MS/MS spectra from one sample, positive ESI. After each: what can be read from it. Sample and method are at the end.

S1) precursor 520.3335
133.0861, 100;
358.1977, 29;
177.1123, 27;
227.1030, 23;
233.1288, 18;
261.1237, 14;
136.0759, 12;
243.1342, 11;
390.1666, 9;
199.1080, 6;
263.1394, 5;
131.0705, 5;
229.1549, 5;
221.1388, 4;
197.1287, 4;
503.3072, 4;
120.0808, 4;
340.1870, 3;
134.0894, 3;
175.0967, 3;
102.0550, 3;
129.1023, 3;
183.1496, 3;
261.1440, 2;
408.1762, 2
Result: Likely undecaethylene glycol, OCCOCCOCCOCCOCCOCCOCCOCCOCCOCCOCCO or a close isomer (C22H46O12, [M+NH4]+). Likely class: Organooxygen compounds. Confidence 0.78. Retention time: 165 s.
Structure candidates for C22H46O12 [M+NH4]+, most likely first: undecaethylene glycol, OCCOCCOCCOCCOCCOCCOCCOCCOCCOCCOCCO 39%; none of these 61%
Peak formulas, by exact mass: 131.0705 C6H11O3+; 133.0861 C6H13O3+; 177.1123 C8H17O4+

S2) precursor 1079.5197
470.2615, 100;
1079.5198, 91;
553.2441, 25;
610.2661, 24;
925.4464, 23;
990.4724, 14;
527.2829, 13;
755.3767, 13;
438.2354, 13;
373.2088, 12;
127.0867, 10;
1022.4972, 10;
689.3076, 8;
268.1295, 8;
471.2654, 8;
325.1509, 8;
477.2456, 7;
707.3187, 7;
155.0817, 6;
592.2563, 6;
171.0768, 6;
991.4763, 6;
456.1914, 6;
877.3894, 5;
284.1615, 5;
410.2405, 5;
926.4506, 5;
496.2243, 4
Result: Ion formula probably C47H75N12O15S+. Confidence 0.53. Retention time: 162 s.
Peak formulas, by exact mass: 127.0867 C6H11N2O+; 155.0817 C7H11N2O2+; 171.0768 C7H11N2O3+; 990.4724 C44H68N11O13S+ (C3H7NO2 lost); 1022.4972 C45H72N11O14S+ (C2H3NO lost); 1079.5198 C47H75N12O15S+ (precursor)

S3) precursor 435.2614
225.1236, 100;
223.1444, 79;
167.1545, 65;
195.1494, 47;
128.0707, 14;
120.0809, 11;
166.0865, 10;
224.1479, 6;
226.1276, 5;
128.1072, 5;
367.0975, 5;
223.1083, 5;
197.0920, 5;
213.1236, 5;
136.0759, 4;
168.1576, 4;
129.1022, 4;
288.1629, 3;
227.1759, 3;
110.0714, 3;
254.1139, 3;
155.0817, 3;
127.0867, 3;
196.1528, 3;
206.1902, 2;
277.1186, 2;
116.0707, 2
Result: C22H35N4O5+; most likely C22H34N4O5 as [M+H]+. No structure assigned. Confidence 0.80. Retention time: 179 s.
Peak formulas, by exact mass: 120.0809 C8H10N+; 128.0707 C6H10NO2+; 128.1072 C7H14NO+; 136.0759 C8H10NO+; 166.0865 C9H12NO2+; 167.1545 C10H19N2+; 195.1494 C11H19N2O+; 197.0920 C9H13N2O3+; 213.1236 C10H17N2O3+; 223.1083 C11H15N2O3+; 223.1444 C12H19N2O2+; 225.1236 C11H17N2O3+

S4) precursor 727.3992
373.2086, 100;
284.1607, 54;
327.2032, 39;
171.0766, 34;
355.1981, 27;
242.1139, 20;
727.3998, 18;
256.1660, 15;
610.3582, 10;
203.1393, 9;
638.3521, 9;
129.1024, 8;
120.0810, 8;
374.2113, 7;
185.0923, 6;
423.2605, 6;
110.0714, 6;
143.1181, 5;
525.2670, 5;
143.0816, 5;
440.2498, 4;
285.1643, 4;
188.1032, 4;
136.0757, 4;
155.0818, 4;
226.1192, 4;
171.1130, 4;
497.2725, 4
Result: Ion formula probably C32H55N8O11+. Confidence 0.75. Retention time: 164 s.
Peak formulas, by exact mass: 110.0714 C5H8N3+; 120.0810 C8H10N+; 129.1024 C6H13N2O+; 136.0757 C8H10NO+; 143.0816 C6H11N2O2+; 143.1181 C7H15N2O+; 155.0818 C7H11N2O2+; 171.0766 C7H11N2O3+; 185.0923 C8H13N2O3+; 188.1032 C7H14N3O3+; 203.1393 C9H19N2O3+; 242.1139 C10H16N3O4+; 256.1660 C12H22N3O3+; 284.1607 C13H22N3O4+; 525.2670 C23H37N6O8+; 638.3521 C29H48N7O9+ (C3H7NO2 lost); 727.3998 C32H55N8O11+ (precursor)

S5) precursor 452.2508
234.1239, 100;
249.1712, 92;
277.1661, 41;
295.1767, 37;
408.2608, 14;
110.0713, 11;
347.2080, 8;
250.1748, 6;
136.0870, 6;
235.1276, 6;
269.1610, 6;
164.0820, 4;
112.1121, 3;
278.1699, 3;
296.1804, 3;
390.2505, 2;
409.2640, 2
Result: Ion formula probably C21H34N5O6+. Confidence 0.60. Retention time: 172 s.
Peak formulas, by exact mass: 110.0713 C5H8N3+; 136.0870 C7H10N3+; 164.0820 C8H10N3O+; 234.1239 C12H16N3O2+; 249.1712 C13H21N4O+; 269.1610 C12H21N4O3+ (C9H13NO3 lost); 277.1661 C14H21N4O2+ (C7H13NO4 lost); 295.1767 C14H23N4O3+ (C7H11NO3 lost); 347.2080 C18H27N4O3+ (C3H7NO3 lost); 408.2608 C20H34N5O4+ (CO2 lost)

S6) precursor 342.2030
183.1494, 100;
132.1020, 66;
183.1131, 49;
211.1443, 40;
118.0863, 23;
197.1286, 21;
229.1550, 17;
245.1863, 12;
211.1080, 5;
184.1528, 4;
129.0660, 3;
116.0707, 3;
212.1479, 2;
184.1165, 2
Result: C16H28N3O5+; most likely C16H27N3O5 as [M+H]+. No structure assigned. Confidence 0.80. Retention time: 166 s.
Peak formulas, by exact mass: 118.0863 C5H12NO2+; 132.1020 C6H14NO2+; 183.1131 C9H15N2O2+ (C7H13NO3 lost); 183.1494 C10H19N2O+ (C6H9NO4 lost); 197.1286 C10H17N2O2+ (C6H11NO3 lost); 211.1080 C10H15N2O3+ (C6H13NO2 lost); 211.1443 C11H19N2O2+ (C5H9NO3 lost); 229.1550 C11H21N2O3+ (C5H7NO2 lost); 245.1863 C12H25N2O3+ (C4H3NO2 lost)

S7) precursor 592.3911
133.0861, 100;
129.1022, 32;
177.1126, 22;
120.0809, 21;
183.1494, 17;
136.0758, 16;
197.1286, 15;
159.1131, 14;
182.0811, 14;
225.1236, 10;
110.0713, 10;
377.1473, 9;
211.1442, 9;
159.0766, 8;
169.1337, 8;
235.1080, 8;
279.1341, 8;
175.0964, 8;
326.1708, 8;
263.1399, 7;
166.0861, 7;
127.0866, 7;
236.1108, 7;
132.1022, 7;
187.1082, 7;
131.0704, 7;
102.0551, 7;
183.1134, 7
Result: Ion formula probably C26H58NO13+. This scan alone may not settle the call. Confidence 0.74. Retention time: 173 s.
Peak formulas, by exact mass: 131.0704 C6H11O3+; 133.0861 C6H13O3+; 166.0861 C9H12NO2+; 175.0964 C8H15O4+; 177.1126 C8H17O4+; 182.0811 C9H12NO3+

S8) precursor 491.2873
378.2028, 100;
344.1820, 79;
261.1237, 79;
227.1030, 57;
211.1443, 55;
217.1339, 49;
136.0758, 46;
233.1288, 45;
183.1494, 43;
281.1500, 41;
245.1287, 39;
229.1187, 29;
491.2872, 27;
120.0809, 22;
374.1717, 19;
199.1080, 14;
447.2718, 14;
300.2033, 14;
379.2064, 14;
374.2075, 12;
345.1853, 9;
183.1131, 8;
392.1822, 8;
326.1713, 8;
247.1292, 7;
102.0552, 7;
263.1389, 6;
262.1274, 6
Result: C25H39N4O6+; most likely C25H38N4O6 as [M+H]+. No structure assigned. Confidence 0.82. Retention time: 174 s.
Peak formulas, by exact mass: 102.0552 C4H8NO2+; 120.0809 C8H10N+; 136.0758 C8H10NO+; 183.1131 C9H15N2O2+; 183.1494 C10H19N2O+; 199.1080 C9H15N2O3+; 211.1443 C11H19N2O2+; 217.1339 C13H17N2O+; 227.1030 C10H15N2O4+; 229.1187 C10H17N2O4+; 233.1288 C13H17N2O2+; 245.1287 C14H17N2O2+; 247.1292 C10H19N2O5+; 261.1237 C14H17N2O3+; 263.1389 C14H19N2O3+; 281.1500 C14H21N2O4+; 326.1713 C15H24N3O5+ (C10H15NO lost); 344.1820 C15H26N3O6+ (C10H13N lost); 374.1717 C19H24N3O5+ (C6H15NO lost); 374.2075 C20H28N3O4+ (C5H11NO2 lost); 378.2028 C19H28N3O5+ (C6H11NO lost); 392.1822 C19H26N3O6+ (C6H13N lost); 447.2718 C24H37N3O5+•; 491.2872 C25H39N4O6+ (precursor)

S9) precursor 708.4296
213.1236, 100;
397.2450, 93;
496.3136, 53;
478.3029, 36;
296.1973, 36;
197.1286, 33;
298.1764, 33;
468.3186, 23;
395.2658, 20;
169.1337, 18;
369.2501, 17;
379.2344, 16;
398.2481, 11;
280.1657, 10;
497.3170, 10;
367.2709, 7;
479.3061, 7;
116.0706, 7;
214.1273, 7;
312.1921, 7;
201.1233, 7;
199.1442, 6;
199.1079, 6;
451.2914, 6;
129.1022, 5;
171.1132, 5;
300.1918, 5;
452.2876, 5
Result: Likely CC(C)C(NC(=O)C(NC(=O)C1CCCN1C(=O)C(N)C(C)O)C(C)C)C(=O)NC(C(=O)N1CCCC1C(=O)N1CCCC1C(=O)O)C(C)C or a close isomer (C34H57N7O9, [M+H]+). Likely class: Polypeptides. Confidence 0.80. Retention time: 171 s.
Structure candidates for C34H57N7O9 [M+H]+, most likely first: CC(C)C(NC(=O)C(NC(=O)C1CCCN1C(=O)C(N)C(C)O)C(C)C)C(=O)NC(C(=O)N1CCCC1C(=O)N1CCCC1C(=O)O)C(C)C 80%; none of these 20%
Peak formulas, by exact mass: 116.0706 C5H10NO2+; 129.1022 C6H13N2O+; 169.1337 C9H17N2O+; 171.1132 C8H15N2O2+; 197.1286 C10H17N2O2+; 199.1079 C9H15N2O3+; 199.1442 C10H19N2O2+; 201.1233 C9H17N2O3+; 213.1236 C10H17N2O3+; 280.1657 C14H22N3O3+; 296.1973 C15H26N3O3+; 298.1764 C14H24N3O4+; 300.1918 C14H26N3O4+; 312.1921 C15H26N3O4+; 496.3136 C24H42N5O6+

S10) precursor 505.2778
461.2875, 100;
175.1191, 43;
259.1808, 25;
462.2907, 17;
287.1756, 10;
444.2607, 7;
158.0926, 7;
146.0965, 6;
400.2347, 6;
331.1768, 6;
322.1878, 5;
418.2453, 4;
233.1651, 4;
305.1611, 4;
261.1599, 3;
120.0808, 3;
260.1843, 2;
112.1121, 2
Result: C24H37N6O6+; most likely C24H36N6O6 as [M+H]+. No structure assigned. Confidence 0.88. Retention time: 164 s.
Peak formulas, by exact mass: 146.0965 C10H12N+; 158.0926 C6H12N3O2+; 175.1191 C6H15N4O2+; 233.1651 C14H21N2O+; 259.1808 C16H23N2O+; 287.1756 C17H23N2O2+; 322.1878 C15H24N5O3+ (C9H13NO3 lost); 331.1768 C17H23N4O3+ (C7H14N2O3 lost); 400.2347 C21H30N5O3+ (C3H7NO3 lost); 418.2453 C21H32N5O4+ (C3H5NO2 lost); 444.2607 C23H34N5O4+ (CH3NO2 lost); 461.2875 C23H37N6O4+ (CO2 lost)

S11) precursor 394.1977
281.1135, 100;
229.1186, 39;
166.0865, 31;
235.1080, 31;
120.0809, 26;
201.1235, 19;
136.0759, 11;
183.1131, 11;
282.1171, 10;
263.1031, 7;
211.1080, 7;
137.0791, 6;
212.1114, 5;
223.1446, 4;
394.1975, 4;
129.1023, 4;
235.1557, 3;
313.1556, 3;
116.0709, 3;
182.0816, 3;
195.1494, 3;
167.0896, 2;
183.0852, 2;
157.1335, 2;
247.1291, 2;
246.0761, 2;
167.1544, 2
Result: Tentatively Leu-Asp-Phe, CC(C)CC(N)C(=O)NC(CC(=O)O)C(=O)NC(Cc1ccccc1)C(=O)O or a related isomer (C19H27N3O6, [M+H]+). Confidence 0.51. Retention time: 165 s.
Peak formulas, by exact mass: 120.0809 C8H10N+; 136.0759 C8H10NO+; 166.0865 C9H12NO2+; 183.1131 C9H15N2O2+; 201.1235 C9H17N2O3+ (C10H11NO3 lost); 211.1080 C10H15N2O3+ (C9H13NO3 lost); 223.1446 C12H19N2O2+ (C7H9NO4 lost); 229.1186 C10H17N2O4+ (C9H11NO2 lost); 235.1080 C12H15N2O3+ (C7H13NO3 lost); 263.1031 C13H15N2O4+ (C6H13NO2 lost); 281.1135 C13H17N2O5+ (C6H11NO lost); 394.1975 C19H28N3O6+ (precursor)

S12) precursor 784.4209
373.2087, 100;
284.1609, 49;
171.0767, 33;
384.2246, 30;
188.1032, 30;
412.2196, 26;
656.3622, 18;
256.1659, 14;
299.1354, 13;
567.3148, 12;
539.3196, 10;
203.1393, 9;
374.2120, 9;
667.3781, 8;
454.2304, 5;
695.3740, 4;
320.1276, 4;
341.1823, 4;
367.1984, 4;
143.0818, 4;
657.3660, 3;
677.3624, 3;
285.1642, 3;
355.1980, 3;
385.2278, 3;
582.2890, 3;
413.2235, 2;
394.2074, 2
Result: C34H58N9O12+; most likely C34H57N9O12 as [M+H]+. No structure assigned. Confidence 0.87. Retention time: 164 s.
Peak formulas, by exact mass: 171.0767 C7H11N2O3+; 188.1032 C7H14N3O3+; 203.1393 C9H19N2O3+; 256.1659 C12H22N3O3+; 284.1609 C13H22N3O4+; 299.1354 C12H19N4O5+; 667.3781 C30H51N8O9+ (C4H7NO3 lost); 695.3740 C31H51N8O10+ (C3H7NO2 lost)

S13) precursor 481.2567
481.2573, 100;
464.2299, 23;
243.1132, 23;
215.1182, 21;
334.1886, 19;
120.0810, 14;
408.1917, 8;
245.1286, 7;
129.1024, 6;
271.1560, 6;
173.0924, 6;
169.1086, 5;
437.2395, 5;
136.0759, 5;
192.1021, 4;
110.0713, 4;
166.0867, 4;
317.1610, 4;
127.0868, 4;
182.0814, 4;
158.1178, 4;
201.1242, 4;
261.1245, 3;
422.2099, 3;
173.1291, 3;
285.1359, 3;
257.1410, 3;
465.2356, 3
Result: Ion formula probably C25H33N6O4+. Confidence 0.76. Retention time: 171 s.
Peak formulas, by exact mass: 110.0713 C5H8N3+; 120.0810 C8H10N+; 127.0868 C6H11N2O+; 129.1024 C6H13N2O+; 136.0759 C8H10NO+; 158.1178 C8H16NO2+; 166.0867 C9H12NO2+; 169.1086 C7H13N4O+; 173.0924 C7H13N2O3+; 173.1291 C8H17N2O2+; 182.0814 C9H12NO3+; 192.1021 C11H14NO2+; 201.1242 C9H17N2O3+; 215.1182 C13H15N2O+; 243.1132 C14H15N2O2+; 245.1286 C14H17N2O2+; 261.1245 C14H17N2O3+; 271.1560 C15H19N4O+; 285.1359 C15H17N4O2+ (C10H16N2O2 lost); 317.1610 C16H21N4O3+ (C9H12N2O lost); 334.1886 C16H24N5O3+ (C9H9NO lost); 408.1917 C23H26N3O4+ (C2H7N3 lost); 464.2299 C25H30N5O4+ (NH3 lost); 481.2573 C25H33N6O4+ (precursor)

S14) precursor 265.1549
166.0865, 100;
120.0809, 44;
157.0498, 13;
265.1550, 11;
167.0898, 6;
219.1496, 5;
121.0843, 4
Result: Tentatively 2-(5-aminopentanoylamino)-3-phenylpropanoic acid, NCCCCC(=O)NC(Cc1ccccc1)C(=O)O or a related isomer (C14H20N2O3, [M+H]+). Likely class: Carboxylic acids and derivatives. Confidence 0.51. Retention time: 163 s.
Structure candidates for C14H20N2O3 [M+H]+, most likely first: 2-(5-aminopentanoylamino)-3-phenylpropanoic acid, NCCCCC(=O)NC(Cc1ccccc1)C(=O)O 12%; 2-(4-aminopentanoylamino)-3-phenylpropanoic acid, CC(N)CCC(=O)NC(Cc1ccccc1)C(=O)O 11%; 2-[(4-amino-2-methylbutanoyl)amino]-3-phenylpropanoic acid, CC(CCN)C(=O)NC(Cc1ccccc1)C(=O)O 4%; none of these 73%
Peak formulas, by exact mass: 120.0809 C8H10N+ (C6H11NO3 lost); 166.0865 C9H12NO2+ (C5H9NO lost); 219.1496 C13H19N2O+ (CH2O2 lost); 265.1550 C14H21N2O3+ (precursor)

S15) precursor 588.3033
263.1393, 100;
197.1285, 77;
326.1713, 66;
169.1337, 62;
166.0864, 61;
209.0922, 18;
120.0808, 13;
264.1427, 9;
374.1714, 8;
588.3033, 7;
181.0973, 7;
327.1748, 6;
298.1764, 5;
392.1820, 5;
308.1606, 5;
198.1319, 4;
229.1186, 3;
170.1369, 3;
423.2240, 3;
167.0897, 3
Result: Likely CC(C)C(NC(=O)C1CCCN1)C(=O)NC(CCC(=O)O)C(=O)N1CCCC1C(=O)NC(Cc1ccccc1)C(=O)O or a close isomer (C29H41N5O8, [M+H]+). Likely class: Polypeptides. Confidence 0.80. Retention time: 172 s.
Structure candidates for C29H41N5O8 [M+H]+, most likely first: CC(C)C(NC(=O)C1CCCN1)C(=O)NC(CCC(=O)O)C(=O)N1CCCC1C(=O)NC(Cc1ccccc1)C(=O)O 80%; none of these 20%
Peak formulas, by exact mass: 120.0808 C8H10N+; 166.0864 C9H12NO2+; 169.1337 C9H17N2O+; 181.0973 C9H13N2O2+; 197.1285 C10H17N2O2+; 209.0922 C10H13N2O3+; 263.1393 C14H19N2O3+; 298.1764 C14H24N3O4+; 308.1606 C15H22N3O4+; 326.1713 C15H24N3O5+; 374.1714 C19H24N3O5+; 392.1820 C19H26N3O6+ (C10H16N2O2 lost); 588.3033 C29H42N5O8+ (precursor)

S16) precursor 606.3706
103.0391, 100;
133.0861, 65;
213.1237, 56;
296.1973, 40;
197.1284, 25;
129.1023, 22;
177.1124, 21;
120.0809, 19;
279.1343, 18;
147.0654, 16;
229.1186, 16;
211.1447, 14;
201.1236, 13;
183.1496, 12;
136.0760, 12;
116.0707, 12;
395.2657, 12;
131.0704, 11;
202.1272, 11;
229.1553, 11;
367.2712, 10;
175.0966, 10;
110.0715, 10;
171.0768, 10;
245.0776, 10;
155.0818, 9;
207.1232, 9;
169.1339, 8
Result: Ion formula probably C26H56NO14+. The call may need more than this one scan. Confidence 0.65. Retention time: 176 s.
Structure candidates for C26H52O14 [M+NH4]+, most likely first: COC(=O)CCOCCOCCOCCOCCOCCOCCOCCOCCOCCOCCOCCO 29%; none of these 71%
Peak formulas, by exact mass: 103.0391 C4H7O3+; 131.0704 C6H11O3+; 133.0861 C6H13O3+; 147.0654 C6H11O4+; 175.0966 C8H15O4+; 177.1124 C8H17O4+; 207.1232 C9H19O5+; 395.2657 C19H39O8+

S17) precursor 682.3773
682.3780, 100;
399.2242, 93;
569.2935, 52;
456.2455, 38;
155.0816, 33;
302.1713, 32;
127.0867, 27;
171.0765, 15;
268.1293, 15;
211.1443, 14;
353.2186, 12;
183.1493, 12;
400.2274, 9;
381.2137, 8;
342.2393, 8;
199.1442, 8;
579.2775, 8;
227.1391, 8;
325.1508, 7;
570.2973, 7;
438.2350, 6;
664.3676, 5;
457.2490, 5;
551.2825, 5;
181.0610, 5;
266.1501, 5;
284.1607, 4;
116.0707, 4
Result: Fragments with one fitting formula: 171.0765 C7H11N2O3+, 155.0816 C7H11N2O2+, 127.0867 C6H11N2O+. Retention time: 163 s.

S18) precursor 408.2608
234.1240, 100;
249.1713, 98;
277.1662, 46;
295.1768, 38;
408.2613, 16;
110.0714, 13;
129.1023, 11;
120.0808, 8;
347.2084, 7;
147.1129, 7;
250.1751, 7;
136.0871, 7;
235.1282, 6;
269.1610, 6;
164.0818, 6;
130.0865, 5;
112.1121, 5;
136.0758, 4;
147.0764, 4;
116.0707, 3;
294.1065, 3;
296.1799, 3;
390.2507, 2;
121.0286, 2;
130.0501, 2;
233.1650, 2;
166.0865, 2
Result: C20H34N5O4+; most likely C20H33N5O4 as [M+H]+. No structure assigned. Confidence 0.85. Retention time: 172 s.
Peak formulas, by exact mass: 110.0714 C5H8N3+; 112.1121 C7H14N+; 120.0808 C8H10N+; 129.1023 C6H13N2O+; 130.0865 C6H12NO2+; 136.0871 C7H10N3+; 147.1129 C6H15N2O2+; 164.0818 C8H10N3O+; 234.1240 C12H16N3O2+ (C8H18N2O2 lost); 249.1713 C13H21N4O+ (C7H13NO3 lost); 269.1610 C12H21N4O3+ (C8H13NO lost); 277.1662 C14H21N4O2+ (C6H13NO2 lost); 295.1768 C14H23N4O3+ (C6H11NO lost); 347.2084 C18H27N4O3+ (C2H7NO lost); 408.2613 C20H34N5O4+ (precursor)

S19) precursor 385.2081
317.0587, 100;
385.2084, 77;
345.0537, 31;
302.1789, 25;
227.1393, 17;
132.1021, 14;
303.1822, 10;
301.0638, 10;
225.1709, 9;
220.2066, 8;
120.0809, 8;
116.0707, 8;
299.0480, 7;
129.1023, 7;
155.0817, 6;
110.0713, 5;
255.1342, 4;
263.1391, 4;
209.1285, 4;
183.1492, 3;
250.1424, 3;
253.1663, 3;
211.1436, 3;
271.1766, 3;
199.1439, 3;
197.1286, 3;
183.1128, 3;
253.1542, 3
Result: Fragments with one fitting formula: 155.0817 C7H11N2O2+, 132.1021 C6H14NO2+, 129.1023 C6H13N2O+, 120.0809 C8H10N+, 116.0707 C5H10NO2+. Retention time: 169 s.

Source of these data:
Species: Pseudomonas sp. GV091
Instrument: Q Exactive
Study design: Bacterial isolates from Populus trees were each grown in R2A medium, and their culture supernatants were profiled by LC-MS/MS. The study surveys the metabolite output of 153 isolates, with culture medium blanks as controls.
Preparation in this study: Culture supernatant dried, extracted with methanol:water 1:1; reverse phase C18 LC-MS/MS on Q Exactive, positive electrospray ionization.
Extract: methanol-water (1:1)
Material: culture supernatant
Method: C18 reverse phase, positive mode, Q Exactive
Strain: Pseudomonas sp. GV091
Medium: R2A
Data set: Populus trees 153 microbial isolates
Tags: Populus tree, Plant-microbiome
MassIVE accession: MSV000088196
